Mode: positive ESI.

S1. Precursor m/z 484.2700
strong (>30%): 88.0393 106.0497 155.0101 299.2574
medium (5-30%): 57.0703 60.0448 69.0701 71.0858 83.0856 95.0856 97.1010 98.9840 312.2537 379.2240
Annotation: Fragments with one fitting formula: 106.0497 C3H8NO3+, 97.1010 C7H13+, 95.0856 C7H11+, 88.0393 C3H6NO2+, 83.0856 C6H11+, 71.0858 C5H11+, 69.0701 C5H9+, 60.0448 C2H6NO+, 57.0703 C4H9+. No formula scored well. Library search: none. tR 5.7 min.

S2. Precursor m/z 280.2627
strong (>30%): 67.0545 [C5H7+] 81.0700 [C6H9+ (loss of C12H25NO)] 95.0854 [C7H11+ (loss of C11H23NO)] 109.1011 [C8H13+ (loss of C10H21NO)] 280.2635 [C18H34NO+ (precursor)]
medium (5-30%): 69.0702 [C5H9+] 71.0859 [C5H11+] 79.0541 [C6H7+] 83.0857 [C6H11+ (loss of C12H23NO)] 93.0698 [C7H9+ (loss of C11H25NO)] 107.0855 [C8H11+ (loss of C10H23NO)] 121.1012 [C9H13+ (loss of C9H21NO)] 123.1170 [C9H15+ (loss of C9H19NO)] 135.1169 [C10H15+ (loss of C8H19NO)]
Annotation: Tentatively the lipid SPB 18:2;O2 (C18H35NO2, [M+H-H2O]+). tR 5.7 min.

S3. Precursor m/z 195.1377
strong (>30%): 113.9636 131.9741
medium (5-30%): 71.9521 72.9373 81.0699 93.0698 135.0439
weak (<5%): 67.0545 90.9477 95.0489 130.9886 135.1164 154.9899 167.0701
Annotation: C12H19O2+; most likely C12H18O2 as [M+H]+. No structure assigned. Some main peaks are unassigned, so the spectrum may be mixed. tR 5.7 min.

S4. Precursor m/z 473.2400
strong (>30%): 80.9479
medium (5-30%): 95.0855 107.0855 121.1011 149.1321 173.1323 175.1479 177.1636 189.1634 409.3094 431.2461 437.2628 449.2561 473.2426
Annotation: Ion formula probably C24H33N4O6+. This spectrum alone may not be enough to confirm it. Some main peaks are unassigned, so the spectrum may be mixed. tR 5.8 min.

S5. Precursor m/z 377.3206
strong (>30%): 81.0699 [C6H9+] 95.0855 [C7H11+] 131.0856 [C10H11+] 145.1012 [C11H13+] 149.1325 [C11H17+] 163.1480 [C12H19+] 173.1326 [C13H17+] 187.1481 [C14H19+ (loss of C14H22)] 199.1476 [C15H19+ (loss of C13H22)] 377.3203 [C28H41+ (precursor)]
medium (5-30%): 109.1014 [C8H13+] 121.1011 [C9H13+] 227.1797 [C17H23+ (loss of C11H18)] 239.1798 [C18H23+ (loss of C10H18)]
Annotation: Ion formula probably C28H41+. tR 5.6 min.

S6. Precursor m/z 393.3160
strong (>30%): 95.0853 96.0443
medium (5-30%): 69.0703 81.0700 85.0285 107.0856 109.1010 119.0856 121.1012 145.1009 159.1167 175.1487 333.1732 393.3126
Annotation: Fragments with one fitting formula: 159.1167 C12H15+, 145.1009 C11H13+, 121.1012 C9H13+, 119.0856 C9H11+, 109.1010 C8H13+, 107.0856 C8H11+, 96.0443 C5H6NO+, 95.0853 C7H11+, 85.0285 C4H5O2+, 81.0700 C6H9+, 69.0703 C5H9+. No formula scored well. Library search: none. tR 5.7 min.

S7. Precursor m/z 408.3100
strong (>30%): 337.2521 [C24H33O+ (loss of H9NO3)] 355.2629 [C24H35O2+ (loss of 2 H2O + NH3)] 373.2733 [C24H37O3+ (loss of H2O + NH3)]
medium (5-30%): 95.0855 [C7H11+] 107.0855 [C8H11+] 121.1010 [C9H13+] 133.1010 [C10H13+] 147.1167 [C11H15+] 159.1167 [C12H15+] 161.1324 [C12H17+] 213.1638 [C16H21+ (loss of C8H21NO4)] 319.2413 [C24H31+ (loss of H11NO4)] 356.2663 408.3103 [C24H42NO4+ (precursor)]
Annotation: Tentatively 7alpha-hydroxy-3-oxo-5beta-cholan-24-oate, CC(CCC(=O)O)C1CCC2C3C(O)CC4CC(=O)CCC4(C)C3CCC12C or a related isomer (C24H38O4, [M+NH4]+). Class: Steroids and steroid derivatives. tR 5.8 min.
Possible structures for C24H38O4 [M+NH4]+ (probability): Apocholic acid, CC(CCC(=O)O)C1CCC2=C3CCC4CC(O)CCC4(C)C3CC(O)C21C 30% | 7alpha-hydroxy-3-oxo-5beta-cholan-24-oate, CC(CCC(=O)O)C1CCC2C3C(O)CC4CC(=O)CCC4(C)C3CCC12C 12% | not listed 58%

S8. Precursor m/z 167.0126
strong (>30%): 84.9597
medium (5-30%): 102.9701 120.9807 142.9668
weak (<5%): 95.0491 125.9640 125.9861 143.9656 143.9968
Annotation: Reads as inorganic or metal-containing ion. tR 5.7 min.

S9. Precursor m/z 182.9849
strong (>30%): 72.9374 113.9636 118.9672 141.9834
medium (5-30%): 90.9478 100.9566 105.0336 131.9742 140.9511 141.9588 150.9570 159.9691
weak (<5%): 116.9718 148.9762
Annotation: Reads as inorganic or metal-containing ion. tR 5.8 min.

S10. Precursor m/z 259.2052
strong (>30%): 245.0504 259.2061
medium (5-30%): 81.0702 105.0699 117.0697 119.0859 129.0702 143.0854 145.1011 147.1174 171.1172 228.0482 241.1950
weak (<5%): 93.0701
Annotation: Composition C18H27O+; not identified further. This scan alone may not settle the call. Some main peaks are unassigned, so the spectrum may be mixed. tR 5.7 min.

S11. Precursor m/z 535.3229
strong (>30%): 535.3246 [C28H48NaO8+ (precursor)]
medium (5-30%): 261.1465 [C14H22NaO3+] 277.1418 [C14H22NaO4+] 279.1564 [C14H24NaO4+] 297.1670 [C14H26NaO5+]
weak (<5%): 67.0545 [C5H7+] 71.0858 [C5H11+] 81.0697 [C6H9+] 99.0806 [C6H11O+] 107.0848 [C8H11+] 142.9386 429.2071 499.4190 517.3118 [C28H46NaO7+ (loss of H2O)]
Annotation: Ion formula probably C28H48NaO8+. tR 5.8 min.

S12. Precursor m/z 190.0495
strong (>30%): 162.0549 [C9H8NO2+ (loss of CO)]
medium (5-30%): 95.0855 105.0698 119.0854 133.1010 147.1166 149.0232 [C8H5O3+ (loss of C2H3N)] 163.0584
weak (<5%): 81.0699 107.0853 134.0598 147.0803
Annotation: Tentatively Kynurenic acid, O=C(O)c1cc(=O)c2ccccc2[nH]1 (C10H7NO3, [M+H]+). tR 5.6 min.
Possible structures for C10H7NO3 [M+H]+ (probability): Kynurenic acid, O=C(O)c1cc(=O)c2ccccc2[nH]1 56% | not listed 44%

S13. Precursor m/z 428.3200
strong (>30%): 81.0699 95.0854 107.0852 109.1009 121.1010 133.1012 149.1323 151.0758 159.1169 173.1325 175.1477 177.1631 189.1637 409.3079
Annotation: Fragments with one fitting formula: 173.1325 C13H17+, 159.1169 C12H15+, 151.0758 C9H11O2+, 149.1323 C11H17+, 133.1012 C10H13+, 121.1010 C9H13+, 109.1009 C8H13+, 107.0852 C8H11+, 95.0854 C7H11+, 81.0699 C6H9+. Formula candidates: C24H46NO3S+ (score 0.33, explains 90%). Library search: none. tR 5.8 min.

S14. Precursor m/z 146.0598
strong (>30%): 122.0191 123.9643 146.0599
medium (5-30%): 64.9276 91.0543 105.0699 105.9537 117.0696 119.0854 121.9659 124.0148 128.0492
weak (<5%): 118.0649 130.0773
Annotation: Composition C9H8NO+; not identified further. tR 5.6 min.

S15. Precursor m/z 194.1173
strong (>30%): 135.0439 [C8H7O2+ (loss of C3H9N)] 194.1174 [C11H16NO2+ (precursor)]
medium (5-30%): 58.0655 [C3H8N+ (loss of C8H8O2)] 71.9521 81.0699 [C6H9+ (loss of C5H7NO2)] 95.0491 [C6H7O+ (loss of C5H9NO)] 111.9683 112.9783 129.9787 130.9882 135.1167 [C10H15+ (loss of CHNO2)] 148.9770
weak (<5%): 93.0698 [C7H9+ (loss of C4H7NO2)] 112.9666
Annotation: C11H16NO2+; most likely C11H16NO2 as [M]+. No structure assigned. tR 5.7 min.
Possible structures for C11H16NO2 [M]+ (probability): (4-carboxyphenyl)methyl-trimethylazanium, C[N+](C)(C)Cc1ccc(C(=O)O)cc1 48% | (3-carboxyphenyl)methyl-trimethylazanium, C[N+](C)(C)Cc1cccc(C(=O)O)c1 3% | not listed 49%

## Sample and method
Source: Mus musculus
Mass spectrometer: Q Exactive
Time: post stress
Treatment: MV
Extract: methanol-water (1:1)
Strain: C57BL/6N
Sleep: sleep deprivation
Latitude and longitude as deposited: 42.06 N, 87.67 W
Material: stool
Method: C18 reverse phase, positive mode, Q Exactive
Project: ONR Primary - Stool
Repository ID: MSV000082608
